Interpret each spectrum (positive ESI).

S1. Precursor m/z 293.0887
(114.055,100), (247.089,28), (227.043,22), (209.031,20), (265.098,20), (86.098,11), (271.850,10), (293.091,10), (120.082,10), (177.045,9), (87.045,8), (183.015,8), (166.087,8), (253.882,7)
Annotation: C12H18KN2O4+; most likely C12H18N2O4 as [M+K]+. No structure assigned. Another ion of the same compound would help confirm this. Elutes at 83 s.
Peak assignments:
  86.098 = C5H12N+
  87.045 = C4H7O2+
  114.055 = C5H8NO2+
  120.082 = C8H10N+
  166.087 = C9H12NO2+
  227.043 = C7H12KN2O4+ (C5H6 lost)
  293.091 = precursor

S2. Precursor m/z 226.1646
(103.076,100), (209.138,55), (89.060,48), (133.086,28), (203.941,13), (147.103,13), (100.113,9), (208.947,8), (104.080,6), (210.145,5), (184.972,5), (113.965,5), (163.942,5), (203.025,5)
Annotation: [M+NH4]+ of C9H20O5, probably COCCOCCOCCOCCO. Elutes at 81 s.
Ranked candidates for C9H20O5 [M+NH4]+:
  COCCOCCOCCOCCO: 81%
  none of these: 19%
Peak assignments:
  89.060 = C4H9O2+
  103.076 = C5H11O2+ (*CCOCCOC)
  209.138 = C9H21O5+ (NH3 lost)

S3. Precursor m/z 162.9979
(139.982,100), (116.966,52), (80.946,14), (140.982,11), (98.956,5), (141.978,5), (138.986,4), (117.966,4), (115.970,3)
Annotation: Likely inorganic or metal-containing ion. Elutes at 83 s.

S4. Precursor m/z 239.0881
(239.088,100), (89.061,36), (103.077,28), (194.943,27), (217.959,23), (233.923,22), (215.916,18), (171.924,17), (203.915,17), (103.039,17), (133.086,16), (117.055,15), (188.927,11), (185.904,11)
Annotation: Ion formula C10H16NaO5+; adduct and structure open. Another ion of the same compound would help confirm this. Elutes at 74 s.

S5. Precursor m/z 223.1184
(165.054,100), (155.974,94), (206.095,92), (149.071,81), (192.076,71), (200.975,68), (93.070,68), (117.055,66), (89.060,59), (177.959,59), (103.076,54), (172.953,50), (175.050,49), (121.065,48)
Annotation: Ion formula C9H19O6+; adduct and structure open. A better scan would help confirm this. Much of the strong signal is not assigned to this ion. Elutes at 73 s.

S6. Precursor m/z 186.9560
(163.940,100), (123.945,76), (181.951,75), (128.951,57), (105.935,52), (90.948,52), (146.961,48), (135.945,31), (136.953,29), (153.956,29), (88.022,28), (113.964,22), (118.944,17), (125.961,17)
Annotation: Likely inorganic or metal-containing ion. Elutes at 77 s.

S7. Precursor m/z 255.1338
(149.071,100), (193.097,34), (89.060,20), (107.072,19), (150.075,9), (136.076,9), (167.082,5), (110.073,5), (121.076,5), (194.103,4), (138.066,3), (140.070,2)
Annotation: Tentatively Cc1ccc(NC(=O)OCCOCCO)cc1N or a related isomer (C12H18N2O4, [M+H]+). Elutes at 81 s.
Ranked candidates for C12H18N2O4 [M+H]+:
  Cc1ccc(NC(=O)OCCOCCO)cc1N: 39%
  Cc1ccc(N)cc1NC(=O)OCCOCCO: 21%
  Cc1c(N)cccc1NC(=O)OCCOCCO: 15%
  none of these: 25%
Peak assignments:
  89.060 = C4H9O2+
  121.076 = C7H9N2+
  136.076 = C8H10NO+
  149.071 = C8H9N2O+
  167.082 = C8H11N2O2+ (C4H8O2 lost)
  193.097 = C10H13N2O2+ (C2H6O2 lost)

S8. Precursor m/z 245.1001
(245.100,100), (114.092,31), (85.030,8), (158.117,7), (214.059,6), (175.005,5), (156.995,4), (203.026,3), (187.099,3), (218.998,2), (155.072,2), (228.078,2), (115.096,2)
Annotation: Tentative composition C10H14N4NaO2+. A better scan would help confirm this. Elutes at 82 s.
Peak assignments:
  85.030 = C4H5O2+
  114.092 = C6H12NO+
  187.099 = C10H11N4+ (H3NaO2 lost)
  214.059 = C9H9N3NaO2+ (CH5N lost)
  245.100 = precursor

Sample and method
Species: Homo sapiens
Instrument: Q Exactive
Study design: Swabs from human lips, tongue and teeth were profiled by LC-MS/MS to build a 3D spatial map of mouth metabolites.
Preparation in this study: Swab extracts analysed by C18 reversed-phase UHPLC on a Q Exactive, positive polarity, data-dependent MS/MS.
Method: C18 RP-UHPLC, Q Exactive, positive mode
Material: mouth swab
Study: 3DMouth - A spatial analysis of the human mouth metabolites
